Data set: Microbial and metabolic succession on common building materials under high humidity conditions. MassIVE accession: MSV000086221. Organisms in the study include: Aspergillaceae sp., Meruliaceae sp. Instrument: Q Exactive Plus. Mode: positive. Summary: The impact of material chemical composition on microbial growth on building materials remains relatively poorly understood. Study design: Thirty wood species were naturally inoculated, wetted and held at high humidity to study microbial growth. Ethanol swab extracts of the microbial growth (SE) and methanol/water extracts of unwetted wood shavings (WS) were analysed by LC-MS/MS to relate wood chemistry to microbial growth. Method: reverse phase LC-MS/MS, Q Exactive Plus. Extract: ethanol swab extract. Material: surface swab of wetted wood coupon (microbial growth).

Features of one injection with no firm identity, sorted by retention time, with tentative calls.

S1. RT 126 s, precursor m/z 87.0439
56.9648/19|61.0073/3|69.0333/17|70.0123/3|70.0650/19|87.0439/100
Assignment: Mass differences fit H2O to 69.0333. By mass alone: 69.0333 C4H5O+.

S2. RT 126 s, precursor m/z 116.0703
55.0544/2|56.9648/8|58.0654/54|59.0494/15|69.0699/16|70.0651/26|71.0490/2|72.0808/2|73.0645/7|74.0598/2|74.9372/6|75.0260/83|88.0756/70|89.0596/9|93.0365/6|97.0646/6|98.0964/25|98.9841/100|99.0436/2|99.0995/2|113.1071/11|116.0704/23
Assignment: Likely formula C5H9NO2 ([M+H]+, ion C5H10NO2+).

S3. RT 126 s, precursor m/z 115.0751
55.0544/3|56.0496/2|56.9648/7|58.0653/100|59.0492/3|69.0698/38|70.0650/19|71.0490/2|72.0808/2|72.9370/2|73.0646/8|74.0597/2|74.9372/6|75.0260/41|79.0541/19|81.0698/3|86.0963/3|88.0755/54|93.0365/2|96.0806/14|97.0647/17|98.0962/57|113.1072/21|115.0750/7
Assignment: Mass differences fit H2O to 97.0647, 2 H2O to 79.0541, CH2O2 to 69.0698. By mass alone: 97.0647 C6H9O+, 73.0646 C4H9O+, 70.0650 C4H8N+, 69.0698 C5H9+, 58.0653 C3H8N+.

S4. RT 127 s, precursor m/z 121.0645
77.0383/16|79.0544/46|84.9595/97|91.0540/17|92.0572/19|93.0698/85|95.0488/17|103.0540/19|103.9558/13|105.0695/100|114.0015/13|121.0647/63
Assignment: Ion formula C8H9O+; adduct and structure open.

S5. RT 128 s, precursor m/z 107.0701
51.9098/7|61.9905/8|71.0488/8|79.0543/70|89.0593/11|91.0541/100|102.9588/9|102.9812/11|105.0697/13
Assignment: Ion formula C4H11O3+; adduct and structure open. Much of the strong signal is not assigned to this ion.

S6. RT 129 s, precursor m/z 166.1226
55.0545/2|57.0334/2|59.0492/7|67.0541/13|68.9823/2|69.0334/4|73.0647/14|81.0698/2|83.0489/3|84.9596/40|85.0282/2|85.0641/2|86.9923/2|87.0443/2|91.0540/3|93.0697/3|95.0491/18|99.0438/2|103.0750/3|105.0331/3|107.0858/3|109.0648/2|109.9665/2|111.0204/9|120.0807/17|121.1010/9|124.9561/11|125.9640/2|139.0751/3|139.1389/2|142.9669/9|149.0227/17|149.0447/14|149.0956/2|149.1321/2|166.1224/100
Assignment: Best ion formula, uncertain: C10H16NO+.

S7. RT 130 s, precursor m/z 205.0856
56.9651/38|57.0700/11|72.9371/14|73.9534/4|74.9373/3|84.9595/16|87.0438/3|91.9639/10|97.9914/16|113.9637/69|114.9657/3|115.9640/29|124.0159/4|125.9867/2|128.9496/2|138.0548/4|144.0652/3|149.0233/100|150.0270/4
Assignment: Best ion formula, uncertain: C12H13O3+. Much of the strong signal is not assigned to this ion.

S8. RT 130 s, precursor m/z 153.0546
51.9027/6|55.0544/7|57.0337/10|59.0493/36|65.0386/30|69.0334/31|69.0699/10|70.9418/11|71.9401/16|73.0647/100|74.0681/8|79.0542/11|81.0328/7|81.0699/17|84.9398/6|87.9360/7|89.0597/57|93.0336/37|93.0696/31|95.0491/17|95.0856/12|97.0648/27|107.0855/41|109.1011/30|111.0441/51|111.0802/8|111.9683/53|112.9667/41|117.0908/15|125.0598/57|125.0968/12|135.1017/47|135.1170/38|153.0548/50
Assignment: Ion formula C8H9O3+; adduct and structure open.

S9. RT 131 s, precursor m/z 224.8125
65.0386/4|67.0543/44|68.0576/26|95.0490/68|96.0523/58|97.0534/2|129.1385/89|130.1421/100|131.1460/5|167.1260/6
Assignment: Unassigned.

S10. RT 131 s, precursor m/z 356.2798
109.0968/3|118.0106/4|118.0775/20 "C9H10+•"|133.1015/4 "C10H13+"|133.9564/4|160.1246/6|161.0960/100 "C11H13O+ (C9H25NO3 lost)"|162.0995/7|176.1191/33 "C12H16O+•"|177.0908/47 "C11H13O2+ (C9H25NO2 lost)"|178.1635/4|246.1998/3|249.1850/85|330.9622/4
Assignment: Tentatively 1,4-bis(2-tert-butylperoxypropan-2-yl)benzene, CC(C)(C)OOC(C)(C)c1ccc(C(C)(C)OOC(C)(C)C)cc1 (C20H34O4, [M+NH4]+). (p = 0.56).
Ranked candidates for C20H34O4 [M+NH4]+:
  1,4-bis(2-tert-butylperoxypropan-2-yl)benzene, CC(C)(C)OOC(C)(C)c1ccc(C(C)(C)OOC(C)(C)C)cc1 56%
  not listed 44%

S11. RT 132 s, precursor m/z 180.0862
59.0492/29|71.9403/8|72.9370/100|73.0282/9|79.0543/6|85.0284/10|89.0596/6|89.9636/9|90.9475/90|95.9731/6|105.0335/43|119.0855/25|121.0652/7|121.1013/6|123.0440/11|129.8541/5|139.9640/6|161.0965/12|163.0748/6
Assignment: Best ion formula, uncertain: C6H14NO5+. Much of the strong signal is not assigned to this ion.

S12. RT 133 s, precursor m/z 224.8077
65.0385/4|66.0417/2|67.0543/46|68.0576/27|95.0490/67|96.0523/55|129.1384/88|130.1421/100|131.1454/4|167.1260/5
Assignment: Not annotated.

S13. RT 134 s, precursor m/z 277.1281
56.9649/9|81.0002/3|84.9594/10|105.0181/5 "C3H5O4+ (C9H16O3 lost)"|111.0076/6 "C5H3O3+ (C7H18O4 lost)"|115.0388/27 "C5H7O3+ (C7H14O4 lost)"|128.9496/7|129.0179/23 "C5H5O4+ (C7H16O3 lost)"|133.0494/5 "C5H9O4+ (C7H12O3 lost)"|139.0027/3|146.9594/5|156.9442/5|157.0493/100 "C7H9O4+ (C5H12O3 lost)"|158.0523/5|174.9550/7
Assignment: Likely Triethyl citrate, CCOC(=O)CC(O)(CC(=O)OCC)C(=O)OCC (C12H20O7, [M+H]+). Class: Carboxylic acids and derivatives. (p = 0.74).
Ranked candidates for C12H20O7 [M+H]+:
  Triethyl citrate, CCOC(=O)CC(O)(CC(=O)OCC)C(=O)OCC 74%
  not listed 26%

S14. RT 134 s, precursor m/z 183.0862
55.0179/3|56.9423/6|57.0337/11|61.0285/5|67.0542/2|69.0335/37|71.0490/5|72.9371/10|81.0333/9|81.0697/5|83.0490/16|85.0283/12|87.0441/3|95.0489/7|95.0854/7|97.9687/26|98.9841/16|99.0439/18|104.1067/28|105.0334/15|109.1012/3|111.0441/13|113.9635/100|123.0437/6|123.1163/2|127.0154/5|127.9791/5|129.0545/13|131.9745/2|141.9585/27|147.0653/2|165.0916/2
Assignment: Ion formula C6H15O6+; adduct and structure open. Much of the strong signal is not assigned to this ion.

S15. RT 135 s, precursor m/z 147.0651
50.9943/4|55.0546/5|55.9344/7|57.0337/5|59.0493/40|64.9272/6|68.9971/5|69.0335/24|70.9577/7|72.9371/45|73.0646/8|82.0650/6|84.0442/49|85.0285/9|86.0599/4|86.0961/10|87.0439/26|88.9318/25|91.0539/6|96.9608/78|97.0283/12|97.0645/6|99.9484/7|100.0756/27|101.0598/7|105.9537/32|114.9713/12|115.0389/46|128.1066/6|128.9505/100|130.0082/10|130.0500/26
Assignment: Likely formula C6H10O4 ([M+H]+, ion C6H11O4+). Much of the strong signal is not assigned to this ion.
